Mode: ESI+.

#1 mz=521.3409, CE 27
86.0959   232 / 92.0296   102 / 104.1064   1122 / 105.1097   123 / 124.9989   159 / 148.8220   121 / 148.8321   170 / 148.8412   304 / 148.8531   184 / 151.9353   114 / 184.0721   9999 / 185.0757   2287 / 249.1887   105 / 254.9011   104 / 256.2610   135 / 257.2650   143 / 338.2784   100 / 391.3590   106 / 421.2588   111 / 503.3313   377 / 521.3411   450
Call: A weak lead: LPC 18:2, C26H50NO7P, [M+H]+. The selected precursor is its M+1 isotope peak. (p = 0.63). Elutes at 4.1 min.

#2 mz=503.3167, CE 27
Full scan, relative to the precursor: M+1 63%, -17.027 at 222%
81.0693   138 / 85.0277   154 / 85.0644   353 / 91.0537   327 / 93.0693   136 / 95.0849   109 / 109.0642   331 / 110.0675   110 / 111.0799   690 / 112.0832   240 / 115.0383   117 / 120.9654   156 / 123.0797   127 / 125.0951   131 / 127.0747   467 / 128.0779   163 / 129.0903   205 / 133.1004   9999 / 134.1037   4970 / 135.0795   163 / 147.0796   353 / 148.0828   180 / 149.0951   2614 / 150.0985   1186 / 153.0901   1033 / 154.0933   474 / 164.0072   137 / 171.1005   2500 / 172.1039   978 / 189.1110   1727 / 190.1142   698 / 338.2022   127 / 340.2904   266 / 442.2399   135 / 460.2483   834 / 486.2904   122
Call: [M+NH4]+ of C29H40O6, probably CCCc1ccc(C2OC(C(O)CO)C3OC(c4ccc(CCC)cc4)OC(CCC)C3O2)cc1. The selected precursor is its M+1 isotope peak. (p = 0.75). Elutes at 4.1 min.

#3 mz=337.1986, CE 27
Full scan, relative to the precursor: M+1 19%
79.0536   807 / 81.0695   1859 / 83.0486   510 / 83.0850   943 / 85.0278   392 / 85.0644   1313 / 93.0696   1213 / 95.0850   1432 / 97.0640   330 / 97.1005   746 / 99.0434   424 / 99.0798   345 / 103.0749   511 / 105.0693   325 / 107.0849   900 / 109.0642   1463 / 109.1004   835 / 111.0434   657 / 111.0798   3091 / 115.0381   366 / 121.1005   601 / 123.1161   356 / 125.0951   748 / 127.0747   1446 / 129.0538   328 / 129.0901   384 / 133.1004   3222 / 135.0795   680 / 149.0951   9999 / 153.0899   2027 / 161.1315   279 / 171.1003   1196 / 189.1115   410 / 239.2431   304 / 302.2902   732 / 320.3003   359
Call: Ion formula probably C19H29O5+. May be an in-source fragment. (p = 0.89). Elutes at 4.1 min.
Peak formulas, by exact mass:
  189.1115 C9H17O4+
  171.1003 C9H15O3+
  153.0899 C9H13O2+
  149.0951 C10H13O+
  135.0795 C9H11O+
  133.1004 C10H13+
  127.0747 C7H11O2+
  125.0951 C8H13O+
  121.1005 C9H13+
  111.0798 C7H11O+
  111.0434 C6H7O2+
  109.1004 C8H13+
  109.0642 C7H9O+
  107.0849 C8H11+
  103.0749 C5H11O2+
  99.0434 C5H7O2+
  97.1005 C7H13+
  95.0850 C7H11+
  93.0696 C7H9+
  85.0644 C5H9O+
  83.0850 C6H11+
  83.0486 C5H7O+
  81.0695 C6H9+
  79.0536 C6H7+

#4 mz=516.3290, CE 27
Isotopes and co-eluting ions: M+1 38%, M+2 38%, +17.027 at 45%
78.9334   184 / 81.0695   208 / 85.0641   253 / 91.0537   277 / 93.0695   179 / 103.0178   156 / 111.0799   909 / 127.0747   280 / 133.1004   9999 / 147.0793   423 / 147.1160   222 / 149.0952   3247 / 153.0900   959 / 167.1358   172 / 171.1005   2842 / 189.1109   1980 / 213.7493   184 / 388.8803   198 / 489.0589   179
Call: By mass alone: 133.1004 C10H13+. Ranked ion formulas (unconfirmed): C23H51NO9P+ (score 0.19, explains 87%). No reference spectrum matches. Elutes at 4.1 min.

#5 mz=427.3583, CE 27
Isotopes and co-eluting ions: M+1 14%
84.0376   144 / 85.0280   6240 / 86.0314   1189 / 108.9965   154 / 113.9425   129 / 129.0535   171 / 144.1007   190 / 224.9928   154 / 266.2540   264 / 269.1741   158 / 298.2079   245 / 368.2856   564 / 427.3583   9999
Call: Ion formula probably C25H48NO4+. The selected precursor is its M+1 isotope peak. (p = 0.84). Elutes at 4.1 min.

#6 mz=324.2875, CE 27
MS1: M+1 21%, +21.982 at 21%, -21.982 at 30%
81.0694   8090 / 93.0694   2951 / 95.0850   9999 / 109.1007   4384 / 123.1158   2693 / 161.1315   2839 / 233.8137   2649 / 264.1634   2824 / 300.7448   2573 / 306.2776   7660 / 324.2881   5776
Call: Ion C20H38NO2+, likely [M+H]+ of C20H37NO2; structure open. (p = 0.94). Elutes at 4.1 min.
Peak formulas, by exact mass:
  324.2881 C20H38NO2+ (precursor)
  306.2776 C20H36NO+
  161.1315 C12H17+
  123.1158 C9H15+
  109.1007 C8H13+
  95.0850 C7H11+
  93.0694 C7H9+
  81.0694 C6H9+

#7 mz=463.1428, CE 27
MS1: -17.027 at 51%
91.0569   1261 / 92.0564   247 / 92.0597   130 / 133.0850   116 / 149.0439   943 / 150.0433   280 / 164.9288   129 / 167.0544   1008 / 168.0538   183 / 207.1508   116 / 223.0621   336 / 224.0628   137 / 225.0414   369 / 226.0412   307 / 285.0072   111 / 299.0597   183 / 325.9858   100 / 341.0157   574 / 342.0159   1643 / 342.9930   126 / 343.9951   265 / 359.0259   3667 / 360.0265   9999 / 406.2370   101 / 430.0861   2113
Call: Likely siloxane background ion. This scan alone may not settle the call. (p = 0.91). Elutes at 4.1 min.

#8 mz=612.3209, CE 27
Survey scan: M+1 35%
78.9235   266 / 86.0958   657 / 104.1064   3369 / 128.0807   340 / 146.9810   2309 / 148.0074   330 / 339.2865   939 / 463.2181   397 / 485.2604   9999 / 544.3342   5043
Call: By mass alone: 104.1064 C5H14NO+, 86.0958 C5H12N+. No confident formula. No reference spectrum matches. Elutes at 4.1 min.

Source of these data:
Organism or sample type: Helicoverpa armigera
Mass spectrometer: Thermo Fusion Tribrid Orbitrap
Sample metadata: method: positive mode; treatment: artificial diet (control); material: whole larvae; medium: artificial diet; time: mid response (12-24 h); chromatography: Reversed phase; ACQUITY UPLC HSS T3 (100 x 2.1mm,1.8um)
Dataset: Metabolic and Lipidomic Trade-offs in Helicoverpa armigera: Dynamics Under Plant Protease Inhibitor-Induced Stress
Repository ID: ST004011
